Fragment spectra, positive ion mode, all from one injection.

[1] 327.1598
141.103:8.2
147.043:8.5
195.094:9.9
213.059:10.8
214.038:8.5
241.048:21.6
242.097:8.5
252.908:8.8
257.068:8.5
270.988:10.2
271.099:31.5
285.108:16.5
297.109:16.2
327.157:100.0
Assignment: Best ion formula, uncertain: C20H23O4+. RT = 1.8 min

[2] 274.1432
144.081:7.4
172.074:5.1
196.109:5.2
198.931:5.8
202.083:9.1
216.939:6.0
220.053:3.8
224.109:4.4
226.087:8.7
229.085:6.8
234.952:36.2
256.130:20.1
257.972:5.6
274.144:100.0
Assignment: Best ion formula, uncertain: C16H20NO3+. RT = 2.1 min

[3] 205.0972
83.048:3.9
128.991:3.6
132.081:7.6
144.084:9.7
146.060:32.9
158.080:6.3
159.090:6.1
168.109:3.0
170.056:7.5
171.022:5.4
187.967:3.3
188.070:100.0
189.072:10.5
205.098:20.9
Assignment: Likely Tryptophan, NC(Cc1c[nH]c2ccccc12)C(=O)O (C11H12N2O2, [M+H]+). A better scan would help confirm this. RT = 1.4 min.
Fragment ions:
- 132.081 = C9H10N+ loss of C2H3NO2
- 146.060 = C9H8NO+ loss of C2H5NO
- 159.090 = C10H11N2+ tryptophan immonium
- 188.070 = C11H10NO2+ loss of NH3
- 205.098 = precursor
Possible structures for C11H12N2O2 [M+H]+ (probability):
- Tryptophan, NC(Cc1c[nH]c2ccccc12)C(=O)O 87%
- something else 13%

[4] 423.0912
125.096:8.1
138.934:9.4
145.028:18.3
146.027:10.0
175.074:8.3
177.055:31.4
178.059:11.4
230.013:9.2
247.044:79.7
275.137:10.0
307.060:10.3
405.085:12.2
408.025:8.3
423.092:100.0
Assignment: Best ion formula, uncertain: C17H20NaO11+. A better scan would help confirm this. RT = 1.9 min.
Fragment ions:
- 125.096 = C8H13O+
- 145.028 = C9H5O2+
- 177.055 = C10H9O3+
- 423.092 = precursor
Possible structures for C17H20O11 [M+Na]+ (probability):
- COc1cc(C=CC(=O)OC(C(=O)O)C(O)C(OC)C(O)C(=O)O)ccc1O 15%
- something else 85%

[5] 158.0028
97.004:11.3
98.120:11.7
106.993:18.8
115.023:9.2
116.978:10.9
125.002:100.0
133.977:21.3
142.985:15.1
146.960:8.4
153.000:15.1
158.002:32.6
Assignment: Reads as inorganic or metal-containing ion. A better scan would help confirm this. RT = 1.8 min

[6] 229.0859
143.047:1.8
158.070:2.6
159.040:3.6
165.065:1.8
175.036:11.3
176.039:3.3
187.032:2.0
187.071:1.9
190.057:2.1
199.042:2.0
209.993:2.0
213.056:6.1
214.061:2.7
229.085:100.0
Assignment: Best ion formula, uncertain: C14H13O3+. RT = 1.5 min

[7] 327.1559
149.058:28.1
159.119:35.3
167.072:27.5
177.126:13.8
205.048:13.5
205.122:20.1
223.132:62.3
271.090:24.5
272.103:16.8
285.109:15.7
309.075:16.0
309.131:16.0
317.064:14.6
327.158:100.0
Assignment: Best ion formula, uncertain: C20H23O4+. A better scan would help confirm this. RT = 2.0 min

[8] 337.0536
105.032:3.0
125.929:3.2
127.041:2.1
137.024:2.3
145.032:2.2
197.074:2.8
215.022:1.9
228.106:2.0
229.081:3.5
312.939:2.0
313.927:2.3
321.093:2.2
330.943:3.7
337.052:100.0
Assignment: The ion is C13H14NaO9+. This ion alone may not settle the call. RT = 1.7 min

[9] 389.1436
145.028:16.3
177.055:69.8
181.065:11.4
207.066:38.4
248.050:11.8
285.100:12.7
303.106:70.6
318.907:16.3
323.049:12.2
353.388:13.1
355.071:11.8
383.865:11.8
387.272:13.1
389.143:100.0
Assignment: Likely formula C15H26O10 ([M+Na]+, ion C15H26NaO10+). A better scan would help confirm this. RT = 1.9 min.
Fragment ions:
- 145.028 = C9H5O2+
- 177.055 = C10H9O3+
- 181.065 = C13H9O+
- 207.066 = C11H11O4+
- 389.143 = precursor

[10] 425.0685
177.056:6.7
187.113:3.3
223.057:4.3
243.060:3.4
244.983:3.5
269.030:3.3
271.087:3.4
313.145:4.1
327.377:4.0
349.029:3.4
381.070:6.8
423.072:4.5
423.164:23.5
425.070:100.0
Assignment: Best ion formula, uncertain: C16H18NaO12+. This ion alone may not settle the call. RT = 1.7 min

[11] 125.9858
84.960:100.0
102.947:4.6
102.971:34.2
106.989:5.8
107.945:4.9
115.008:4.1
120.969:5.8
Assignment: Reads as calcium adduct ion (CaC3H4NO2+). A better scan would help confirm this. RT = 1.8 min

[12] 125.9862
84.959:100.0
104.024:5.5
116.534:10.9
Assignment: Reads as inorganic or metal-containing ion. RT = 1.8 min

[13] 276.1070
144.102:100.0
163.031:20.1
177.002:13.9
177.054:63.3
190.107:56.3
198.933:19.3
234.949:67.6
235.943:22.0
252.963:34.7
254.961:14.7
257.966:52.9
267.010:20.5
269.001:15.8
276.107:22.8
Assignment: Best ion formula, uncertain: C11H18NO7+. A better scan would help confirm this. Some main peaks are unassigned, so the spectrum may be mixed. RT = 1.5 min

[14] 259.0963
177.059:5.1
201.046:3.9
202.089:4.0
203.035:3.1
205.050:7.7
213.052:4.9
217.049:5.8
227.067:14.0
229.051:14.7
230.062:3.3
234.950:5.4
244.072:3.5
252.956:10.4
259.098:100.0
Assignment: Best ion formula, uncertain: C15H15O4+. RT = 1.6 min

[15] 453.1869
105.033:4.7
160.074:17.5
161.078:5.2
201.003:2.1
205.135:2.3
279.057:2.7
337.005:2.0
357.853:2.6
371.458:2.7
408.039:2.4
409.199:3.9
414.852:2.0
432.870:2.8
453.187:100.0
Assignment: Likely formula C21H28N2O9 ([M+H]+, ion C21H29N2O9+). A better scan would help confirm this. RT = 1.4 min.
Fragment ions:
- 105.033 = C7H5O+
- 160.074 = C10H10NO+
- 201.003 = C7H5O7+
- 205.135 = C12H17N2O+
- 409.199 = C20H29N2O7+ loss of CO2
- 453.187 = precursor
Possible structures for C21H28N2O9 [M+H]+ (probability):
- CN(C)CCc1c[nH]c2ccc(OC3OC(COC(=O)CC(=O)O)C(O)C(O)C3O)cc12 (in silico) 10%
- CN(C)CCc1c[nH]c2cccc(OC3OC(COC(=O)CC(=O)O)C(O)C(O)C3O)c12 (in silico) 5%
- something else 85%

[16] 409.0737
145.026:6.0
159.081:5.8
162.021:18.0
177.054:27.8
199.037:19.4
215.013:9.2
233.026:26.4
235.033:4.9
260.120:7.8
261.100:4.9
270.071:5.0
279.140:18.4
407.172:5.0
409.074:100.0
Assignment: [M+Na]+ of C16H18O11; probably O-Feruloylgalactaric acid, COc1cc(C=CC(=O)OC(C(=O)O)C(O)C(O)C(O)C(=O)O)ccc1O or a near isomer. A better scan would help confirm this. RT = 1.8 min.
Fragment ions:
- 145.026 = C7H6NaO2+
- 159.081 = C11H11O+
- 177.054 = C10H9O3+
- 233.026 = C6H10NaO8+
- 409.074 = precursor
Possible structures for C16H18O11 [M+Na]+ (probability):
- O-Feruloylgalactaric acid, COc1cc(C=CC(=O)OC(C(=O)O)C(O)C(O)C(O)C(=O)O)ccc1O 47%
- something else 53%

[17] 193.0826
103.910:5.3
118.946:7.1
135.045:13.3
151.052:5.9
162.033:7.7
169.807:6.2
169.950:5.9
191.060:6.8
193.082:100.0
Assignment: Best ion formula, uncertain: C9H14NaO3+. This ion alone may not settle the call. RT = 2.1 min

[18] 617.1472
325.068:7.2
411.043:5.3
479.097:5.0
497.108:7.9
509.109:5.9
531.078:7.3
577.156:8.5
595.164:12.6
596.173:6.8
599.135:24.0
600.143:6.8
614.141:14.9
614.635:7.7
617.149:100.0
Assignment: Tentatively Vicenin 2, O=c1cc(-c2ccc(O)cc2)oc2c(C3OC(CO)C(O)C(O)C3O)c(O)c(C3OC(CO)C(O)C(O)C3O)c(O)c12 (C27H30O15, [M+Na]+). A better scan would help confirm this. RT = 2.0 min.
Fragment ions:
- 411.043 = C13H15O15+
- 599.135 = C27H28NaO14+ loss of H2O
- 617.149 = precursor
Possible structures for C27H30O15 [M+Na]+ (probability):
- Vicenin 2, O=c1cc(-c2ccc(O)cc2)oc2c(C3OC(CO)C(O)C(O)C3O)c(O)c(C3OC(CO)C(O)C(O)C3O)c(O)c12 52%
- something else 48%

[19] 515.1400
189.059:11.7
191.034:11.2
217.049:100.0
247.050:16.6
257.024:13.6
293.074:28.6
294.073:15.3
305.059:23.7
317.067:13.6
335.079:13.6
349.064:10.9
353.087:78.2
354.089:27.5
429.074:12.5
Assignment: The ion is C22H27O14+. A better scan would help confirm this. RT = 2.0 min.
Fragment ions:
- 191.034 = C10H7O4+
- 217.049 = C12H9O4+
- 317.067 = C16H13O7+
- 335.079 = C9H19O13+
- 349.064 = C9H17O14+
- 353.087 = C16H17O9+

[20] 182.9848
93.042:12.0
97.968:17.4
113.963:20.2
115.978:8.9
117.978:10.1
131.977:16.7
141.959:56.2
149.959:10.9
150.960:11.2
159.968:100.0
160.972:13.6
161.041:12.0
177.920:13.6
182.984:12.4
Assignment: Reads as inorganic or metal-containing ion. RT = 1.5 min

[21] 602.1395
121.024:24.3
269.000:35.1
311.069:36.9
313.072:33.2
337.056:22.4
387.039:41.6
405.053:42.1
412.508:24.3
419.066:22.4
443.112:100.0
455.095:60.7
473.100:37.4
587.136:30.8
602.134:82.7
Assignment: Losses from the precursor: C5H7NO3 to 473.100. RT = 1.9 min

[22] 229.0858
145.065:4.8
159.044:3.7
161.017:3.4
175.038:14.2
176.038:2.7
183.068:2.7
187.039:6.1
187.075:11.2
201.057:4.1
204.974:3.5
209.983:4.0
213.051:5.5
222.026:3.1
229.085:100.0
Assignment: The ion is C14H13O3+. RT = 2.1 min

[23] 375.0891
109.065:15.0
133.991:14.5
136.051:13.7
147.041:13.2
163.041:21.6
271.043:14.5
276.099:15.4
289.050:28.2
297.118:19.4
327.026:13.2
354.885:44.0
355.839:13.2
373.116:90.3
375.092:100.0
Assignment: Best ion formula, uncertain: C13H20NaO11+. A better scan would help confirm this. Some main peaks are unassigned, so the spectrum may be mixed. RT = 1.4 min

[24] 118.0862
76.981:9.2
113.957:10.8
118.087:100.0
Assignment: Best ion formula, uncertain: C5H12NO2+. A better scan would help confirm this. RT = 1.9 min

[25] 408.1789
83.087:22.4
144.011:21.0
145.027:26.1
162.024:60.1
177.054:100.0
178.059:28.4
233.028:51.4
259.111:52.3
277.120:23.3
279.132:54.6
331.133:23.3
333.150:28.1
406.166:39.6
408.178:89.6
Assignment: Tentatively CCCC(CCO)SCC(NC(=O)CCC(N)C(=O)O)C(=O)NCC(=O)O or a related isomer (C16H29N3O7S, [M+H]+). Class: Carboxylic acids and derivatives. RT = 1.8 min.
Fragment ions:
- 144.011 = C5H6NO2S+
- 145.027 = C9H5O2+
- 177.054 = C10H9O3+
- 259.111 = C11H19N2O3S+
- 279.132 = C14H19N2O4+
- 331.133 = C14H23N2O5S+ loss of C2H7NO2
- 333.150 = C14H25N2O5S+ loss of C2H5NO2
- 408.178 = precursor
Possible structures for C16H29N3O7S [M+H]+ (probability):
- CCCC(CCO)SCC(NC(=O)CCC(N)C(=O)O)C(=O)NCC(=O)O 22%
- something else 78%

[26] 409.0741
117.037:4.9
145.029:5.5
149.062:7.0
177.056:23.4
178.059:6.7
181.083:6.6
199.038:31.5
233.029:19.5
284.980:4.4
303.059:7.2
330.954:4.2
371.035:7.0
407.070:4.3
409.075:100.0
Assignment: Best ion formula, uncertain: C16H18NaO11+. RT = 1.5 min.
Fragment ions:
- 145.029 = C9H5O2+
- 177.056 = C10H9O3+
- 181.083 = C8H14NaO3+
- 233.029 = C8H9O8+
Possible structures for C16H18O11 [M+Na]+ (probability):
- O-Feruloylgalactaric acid, COc1cc(C=CC(=O)OC(C(=O)O)C(O)C(O)C(O)C(=O)O)ccc1O 20%
- something else 80%

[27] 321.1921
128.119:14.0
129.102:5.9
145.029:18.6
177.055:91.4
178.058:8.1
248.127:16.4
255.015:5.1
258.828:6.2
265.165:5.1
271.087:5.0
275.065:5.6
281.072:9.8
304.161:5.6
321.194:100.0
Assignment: Likely formula C16H24N4O3 ([M+H]+, ion C16H25N4O3+). Class: Cinnamic acids and derivatives. RT = 2.0 min.
Fragment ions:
- 128.119 = C6H14N3+
- 129.102 = C6H13N2O+
- 145.029 = C9H5O2+
- 177.055 = C10H9O3+
- 248.127 = C14H18NO3+ loss of C2H7N3
- 265.165 = C13H21N4O2+ loss of C3H4O
- 321.194 = precursor
Possible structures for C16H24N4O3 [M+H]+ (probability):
- CN=C(N)NCCCCNC(=O)C=Cc1ccc(O)c(OC)c1 (in silico) 20%
- something else 80%

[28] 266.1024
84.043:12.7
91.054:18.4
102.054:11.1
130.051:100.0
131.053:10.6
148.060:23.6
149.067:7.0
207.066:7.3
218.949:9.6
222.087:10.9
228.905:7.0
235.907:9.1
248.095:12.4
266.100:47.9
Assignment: The ion is C13H16NO5+. A better scan would help confirm this. RT = 2.1 min

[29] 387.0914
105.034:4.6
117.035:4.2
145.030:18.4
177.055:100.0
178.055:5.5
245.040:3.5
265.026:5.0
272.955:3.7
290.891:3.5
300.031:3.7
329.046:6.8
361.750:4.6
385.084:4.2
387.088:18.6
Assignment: Likely formula C16H18O11 ([M+H]+, ion C16H19O11+). A better scan would help confirm this. RT = 1.5 min.
Fragment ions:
- 105.034 = C7H5O+
- 177.055 = C10H9O3+
Possible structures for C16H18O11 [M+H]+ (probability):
- O-Feruloylgalactaric acid, COc1cc(C=CC(=O)OC(C(=O)O)C(O)C(O)C(O)C(=O)O)ccc1O 30%
- something else 70%

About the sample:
Sample origin: Citrus sinensis
Acquired on: maXis 4G
Preparation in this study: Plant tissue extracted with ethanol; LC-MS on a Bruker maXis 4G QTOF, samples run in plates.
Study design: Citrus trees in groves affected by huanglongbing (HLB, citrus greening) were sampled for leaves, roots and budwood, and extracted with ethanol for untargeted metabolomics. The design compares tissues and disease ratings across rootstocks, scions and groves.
Material: Leaf
Hlb disease rating: 3
Genotype: rootstock: Swingle
Health: Sick
Strain: Hamlin
Study: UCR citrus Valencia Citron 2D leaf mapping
